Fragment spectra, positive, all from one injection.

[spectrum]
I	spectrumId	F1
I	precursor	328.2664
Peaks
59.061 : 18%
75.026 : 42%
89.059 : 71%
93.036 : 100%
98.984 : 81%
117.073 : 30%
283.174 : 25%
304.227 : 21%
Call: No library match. Formula: undetermined. The spectrum may be mixed. Elutes at 11.4 min. Energy setting: 35.

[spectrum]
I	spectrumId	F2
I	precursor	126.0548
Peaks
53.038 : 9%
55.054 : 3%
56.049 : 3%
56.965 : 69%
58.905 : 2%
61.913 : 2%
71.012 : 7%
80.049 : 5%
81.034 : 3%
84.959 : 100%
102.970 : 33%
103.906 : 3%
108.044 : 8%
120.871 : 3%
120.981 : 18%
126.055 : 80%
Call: Ion formula C6H8NO2+; adduct and structure open. A better scan would help confirm this. Some main peaks are unassigned, so the spectrum may be mixed. The spectrum may be mixed. Elutes at 11.4 min. Energy setting: 35.

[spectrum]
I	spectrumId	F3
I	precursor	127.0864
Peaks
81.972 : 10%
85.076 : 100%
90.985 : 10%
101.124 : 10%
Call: Likely formula C6H10N2O ([M+H]+, ion C6H11N2O+). Estimated probability 0.76. Elutes at 11.4 min. Energy setting: 35.
Peaks:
85.076 = C4H9N2+ (C2H2O lost)

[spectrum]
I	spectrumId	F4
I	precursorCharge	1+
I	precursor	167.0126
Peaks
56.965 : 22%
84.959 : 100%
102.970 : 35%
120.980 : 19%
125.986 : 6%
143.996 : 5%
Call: Reads as inorganic or metal-containing ion. Estimated probability 0.80. Elutes at 11.4 min. Energy setting: 35.

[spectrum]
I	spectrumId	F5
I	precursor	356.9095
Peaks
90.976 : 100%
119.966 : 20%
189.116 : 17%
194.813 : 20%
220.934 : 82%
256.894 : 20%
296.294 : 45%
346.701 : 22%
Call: Reads as inorganic or metal-containing ion. Estimated probability 0.65. Elutes at 11.4 min. Energy setting: 35.

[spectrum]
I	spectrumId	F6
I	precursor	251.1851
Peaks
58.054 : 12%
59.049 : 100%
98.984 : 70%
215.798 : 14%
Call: Ion formula C12H27O5+; adduct and structure open. A better scan would help confirm this. Estimated probability 0.91. The spectrum may be mixed. Elutes at 11.4 min. Energy setting: 35.
Peaks:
59.049 = C3H7O+ (C9H20O4 lost)
Candidates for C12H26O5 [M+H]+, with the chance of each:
Tetrapropylene glycol, CC(O)COC(C)COC(C)COC(C)CO: 0.32
CC(O)COC(C)COCC(C)OCC(C)O: 0.04
something else: 0.64

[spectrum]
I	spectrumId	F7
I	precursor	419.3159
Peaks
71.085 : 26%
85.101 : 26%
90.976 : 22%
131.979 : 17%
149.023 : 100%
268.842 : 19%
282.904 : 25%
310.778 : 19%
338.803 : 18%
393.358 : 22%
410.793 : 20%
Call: Best ion formula, uncertain: C26H43O4+. Some main peaks are unassigned, so the spectrum may be mixed. Elutes at 11.4 min. Energy setting: 35.

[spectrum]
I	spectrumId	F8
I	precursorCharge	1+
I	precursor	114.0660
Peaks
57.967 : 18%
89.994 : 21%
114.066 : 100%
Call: Ion formula C4H8N3O+; adduct and structure open. A better scan would help confirm this. Elutes at 11.4 min. Energy setting: 35.

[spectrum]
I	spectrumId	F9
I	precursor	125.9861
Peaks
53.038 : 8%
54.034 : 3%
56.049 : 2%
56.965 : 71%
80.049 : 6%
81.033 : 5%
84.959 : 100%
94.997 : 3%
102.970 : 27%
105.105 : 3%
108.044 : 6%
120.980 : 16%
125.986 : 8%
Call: Likely calcium adduct ion: CaC3H4NO2+. Estimated probability 0.65. Elutes at 11.4 min. Energy setting: 35.

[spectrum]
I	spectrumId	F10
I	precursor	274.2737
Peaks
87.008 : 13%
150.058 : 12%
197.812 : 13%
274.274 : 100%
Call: Ion formula C16H36NO2+; adduct and structure open. A better scan would help confirm this. Elutes at 11.4 min. Energy setting: 35.

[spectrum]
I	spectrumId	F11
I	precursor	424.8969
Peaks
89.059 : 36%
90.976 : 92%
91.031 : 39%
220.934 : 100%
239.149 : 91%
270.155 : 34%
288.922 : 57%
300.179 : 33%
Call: Reads as inorganic or metal-containing ion. Estimated probability 0.80. The spectrum may be mixed. Elutes at 11.4 min. Energy setting: 35.

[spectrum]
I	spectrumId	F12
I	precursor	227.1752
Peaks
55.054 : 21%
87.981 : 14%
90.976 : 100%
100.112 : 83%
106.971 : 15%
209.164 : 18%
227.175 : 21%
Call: Best ion formula, uncertain: C12H23N2O2+. A better scan would help confirm this. The spectrum may be mixed. Elutes at 11.4 min. Energy setting: 35.

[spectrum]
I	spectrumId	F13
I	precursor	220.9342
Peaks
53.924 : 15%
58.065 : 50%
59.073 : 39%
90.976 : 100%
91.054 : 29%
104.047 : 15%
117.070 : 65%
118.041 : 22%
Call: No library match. Formula: undetermined. Elutes at 11.4 min. Energy setting: 35.

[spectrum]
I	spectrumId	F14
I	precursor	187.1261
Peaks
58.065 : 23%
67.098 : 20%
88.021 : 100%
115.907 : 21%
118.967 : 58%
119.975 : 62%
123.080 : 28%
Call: Ion formula C9H19N2S+; adduct and structure open. A better scan would help confirm this. Some main peaks are unassigned, so the spectrum may be mixed. Elutes at 11.4 min. Energy setting: 35.

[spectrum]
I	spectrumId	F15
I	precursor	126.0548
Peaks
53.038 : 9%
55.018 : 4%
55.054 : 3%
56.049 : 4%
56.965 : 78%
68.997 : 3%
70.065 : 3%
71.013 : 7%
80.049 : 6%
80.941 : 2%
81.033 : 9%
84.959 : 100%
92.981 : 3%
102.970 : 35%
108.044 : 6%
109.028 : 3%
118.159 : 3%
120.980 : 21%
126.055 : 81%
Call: Ion formula C6H8NO2+; adduct and structure open. Some main peaks are unassigned, so the spectrum may be mixed. The spectrum may be mixed. Elutes at 11.4 min. Energy setting: 35.

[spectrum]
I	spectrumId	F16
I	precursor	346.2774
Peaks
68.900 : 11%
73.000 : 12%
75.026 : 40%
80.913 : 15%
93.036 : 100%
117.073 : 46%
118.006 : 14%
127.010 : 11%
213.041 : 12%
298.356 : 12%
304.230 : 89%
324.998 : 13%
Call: Best ion formula, uncertain: C19H40NO2S+. A better scan would help confirm this. Estimated probability 0.78. Elutes at 11.4 min. Energy setting: 35.
Peaks:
75.026 = C3H7S+
93.036 = C3H9OS+
117.073 = C6H13S+
304.230 = C16H34NO2S+ (C3H6 lost)

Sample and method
Instrument: Obitrap ID-X Tribrid
Run type: blank
Method: HILIC, positive ESI, metabolomics
Title: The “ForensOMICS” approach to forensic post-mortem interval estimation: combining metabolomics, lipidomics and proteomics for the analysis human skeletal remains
